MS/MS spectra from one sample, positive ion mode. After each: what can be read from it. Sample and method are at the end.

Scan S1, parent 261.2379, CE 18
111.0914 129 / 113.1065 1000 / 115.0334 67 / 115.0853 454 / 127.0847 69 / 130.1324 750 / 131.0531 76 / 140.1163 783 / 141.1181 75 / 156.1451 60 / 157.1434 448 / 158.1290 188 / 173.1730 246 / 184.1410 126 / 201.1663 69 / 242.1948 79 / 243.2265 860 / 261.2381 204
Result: Precursor loses H2O to 243.2265. Fragments with one fitting formula: 157.1434 C7H17N4+, 130.1324 C6H16N3+. It comes off at 5.9 min.

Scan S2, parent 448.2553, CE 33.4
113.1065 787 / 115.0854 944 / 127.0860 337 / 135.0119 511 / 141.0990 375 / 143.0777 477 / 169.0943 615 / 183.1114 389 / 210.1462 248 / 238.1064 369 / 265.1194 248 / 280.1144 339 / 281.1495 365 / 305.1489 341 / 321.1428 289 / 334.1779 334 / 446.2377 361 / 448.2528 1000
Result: Fragments with one fitting formula: 127.0860 C6H11N2O+, 115.0854 C5H11N2O+, 113.1065 C6H13N2+. It comes off at 6.4 min.

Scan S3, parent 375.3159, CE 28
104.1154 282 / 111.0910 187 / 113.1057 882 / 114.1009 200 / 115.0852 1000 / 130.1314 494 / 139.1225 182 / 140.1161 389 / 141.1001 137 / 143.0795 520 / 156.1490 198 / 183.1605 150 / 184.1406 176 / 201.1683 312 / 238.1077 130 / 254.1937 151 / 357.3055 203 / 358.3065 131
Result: Precursor loses H2O to 357.3055. Fragments with one fitting formula: 115.0852 C5H11N2O+, 111.0910 C6H11N2+. It comes off at 6.0 min.

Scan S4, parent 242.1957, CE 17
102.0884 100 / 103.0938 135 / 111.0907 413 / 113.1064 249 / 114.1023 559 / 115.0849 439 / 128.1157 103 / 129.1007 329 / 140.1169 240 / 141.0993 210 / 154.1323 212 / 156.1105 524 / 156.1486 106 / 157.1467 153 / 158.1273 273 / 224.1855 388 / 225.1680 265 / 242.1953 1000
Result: Precursor loses NH3 to 225.1680, H2O to 224.1855. Fragments with one fitting formula: 158.1273 C7H16N3O+, 156.1486 C8H18N3+, 154.1323 C8H16N3+, 140.1169 C7H14N3+, 113.1064 C6H13N2+, 111.0907 C6H11N2+. It comes off at 6.3 min.

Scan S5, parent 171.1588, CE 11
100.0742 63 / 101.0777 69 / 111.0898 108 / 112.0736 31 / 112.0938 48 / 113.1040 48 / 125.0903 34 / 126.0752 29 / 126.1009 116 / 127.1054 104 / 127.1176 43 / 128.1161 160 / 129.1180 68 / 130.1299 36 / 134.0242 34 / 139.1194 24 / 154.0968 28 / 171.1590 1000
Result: Best ion formula, uncertain: C8H19N4+. This spectrum alone may not be enough to confirm it. It comes off at 6.3 min.

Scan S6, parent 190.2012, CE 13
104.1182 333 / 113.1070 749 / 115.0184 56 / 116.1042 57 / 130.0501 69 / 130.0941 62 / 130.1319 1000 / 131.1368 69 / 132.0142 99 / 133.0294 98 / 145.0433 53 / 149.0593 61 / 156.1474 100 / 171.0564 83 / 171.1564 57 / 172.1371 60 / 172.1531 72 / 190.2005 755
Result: Tentatively Tetraethylenepentamine, NCCNCCNCCNCCN (C8H23N5, [M+H]+). Class: Organonitrogen compounds. It comes off at 6.2 min.
Chance of each structure for C8H23N5 [M+H]+: Tetraethylenepentamine, NCCNCCNCCNCCN 0.58 | N'-[2-[bis(2-aminoethyl)amino]ethyl]ethane-1,2-diamine, NCCNCCN(CCN)CCN 0.04 | not listed 0.38
Annotated peaks: 104.1182: C4H14N3+ (C4H10N2 lost) | 130.1319: C6H16N3+ (C2H8N2 lost) | 190.2005: C8H24N5+ precursor

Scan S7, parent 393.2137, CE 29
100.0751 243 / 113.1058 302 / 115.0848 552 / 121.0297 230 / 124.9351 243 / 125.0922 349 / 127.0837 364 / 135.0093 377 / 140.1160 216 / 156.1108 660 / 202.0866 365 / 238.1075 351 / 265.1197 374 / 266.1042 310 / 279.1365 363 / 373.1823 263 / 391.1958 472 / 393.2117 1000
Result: Fragments with one fitting formula: 100.0751 C5H10NO+. It comes off at 6.4 min.

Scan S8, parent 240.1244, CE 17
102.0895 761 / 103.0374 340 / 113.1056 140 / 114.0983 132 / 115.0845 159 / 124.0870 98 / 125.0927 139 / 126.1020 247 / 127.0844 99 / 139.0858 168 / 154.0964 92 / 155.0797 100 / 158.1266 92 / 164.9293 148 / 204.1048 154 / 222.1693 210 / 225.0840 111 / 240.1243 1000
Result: Fragments with one fitting formula: 126.1020 C6H12N3+. It comes off at 6.2 min.

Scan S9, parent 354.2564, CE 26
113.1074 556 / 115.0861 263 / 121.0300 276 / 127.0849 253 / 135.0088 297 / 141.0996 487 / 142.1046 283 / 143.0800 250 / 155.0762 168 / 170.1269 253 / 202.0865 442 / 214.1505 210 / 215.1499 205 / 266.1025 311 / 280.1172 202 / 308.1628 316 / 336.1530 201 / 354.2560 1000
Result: Fragments with one fitting formula: 170.1269 C8H16N3O+, 143.0800 C6H11N2O2+. It comes off at 6.0 min.

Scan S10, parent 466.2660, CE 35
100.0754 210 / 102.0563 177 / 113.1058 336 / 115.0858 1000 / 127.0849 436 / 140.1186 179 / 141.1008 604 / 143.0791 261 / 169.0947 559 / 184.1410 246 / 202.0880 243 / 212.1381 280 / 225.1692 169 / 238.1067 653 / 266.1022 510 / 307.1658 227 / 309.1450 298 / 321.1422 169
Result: Fragments with one fitting formula: 141.1008 C7H13N2O+, 115.0858 C5H11N2O+. It comes off at 6.5 min.

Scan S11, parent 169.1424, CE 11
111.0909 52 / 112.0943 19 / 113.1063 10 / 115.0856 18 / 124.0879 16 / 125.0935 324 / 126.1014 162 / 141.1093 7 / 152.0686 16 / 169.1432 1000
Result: Ion C8H17N4+, likely [M+H]+ of C8H16N4; structure open. It comes off at 6.2 min.
Annotated peaks: 111.0909: C6H11N2+ (C2H6N2 lost) | 126.1014: C6H12N3+ (C2H5N lost) | 169.1432: C8H17N4+ precursor

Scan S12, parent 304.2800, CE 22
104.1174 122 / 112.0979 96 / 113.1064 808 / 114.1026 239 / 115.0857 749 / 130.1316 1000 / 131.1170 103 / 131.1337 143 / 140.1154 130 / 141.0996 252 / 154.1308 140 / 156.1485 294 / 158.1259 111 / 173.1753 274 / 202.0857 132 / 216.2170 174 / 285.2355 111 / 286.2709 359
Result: Fragments with one fitting formula: 104.1174 C4H14N3+. It comes off at 6.2 min.

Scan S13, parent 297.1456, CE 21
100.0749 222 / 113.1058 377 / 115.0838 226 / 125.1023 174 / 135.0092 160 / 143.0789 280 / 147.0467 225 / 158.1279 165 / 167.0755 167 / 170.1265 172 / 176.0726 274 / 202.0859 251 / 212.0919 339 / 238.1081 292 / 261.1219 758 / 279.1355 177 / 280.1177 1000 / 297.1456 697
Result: Precursor loses H2O to 279.1355. Fragments with one fitting formula: 158.1279 C7H16N3O+, 100.0749 C5H10NO+. It comes off at 6.0 min.

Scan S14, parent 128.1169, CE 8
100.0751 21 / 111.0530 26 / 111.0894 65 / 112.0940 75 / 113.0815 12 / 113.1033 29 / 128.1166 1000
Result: Precursor loses NH3 to 111.0894. It comes off at 6.1 min.

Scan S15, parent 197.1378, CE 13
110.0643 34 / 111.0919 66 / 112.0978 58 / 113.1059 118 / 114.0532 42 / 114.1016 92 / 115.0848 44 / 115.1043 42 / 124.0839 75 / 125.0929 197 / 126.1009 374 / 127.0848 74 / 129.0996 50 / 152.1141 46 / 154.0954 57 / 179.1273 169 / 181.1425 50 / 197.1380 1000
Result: Precursor loses H2O to 179.1273. Fragments with one fitting formula: 114.1016 C5H12N3+, 113.1059 C6H13N2+. It comes off at 6.1 min.

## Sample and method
Sample origin: Homo sapiens
MS platform: Agilent 6550 QTOF
Material: follicular fluid
Method: HILIC positive mode
This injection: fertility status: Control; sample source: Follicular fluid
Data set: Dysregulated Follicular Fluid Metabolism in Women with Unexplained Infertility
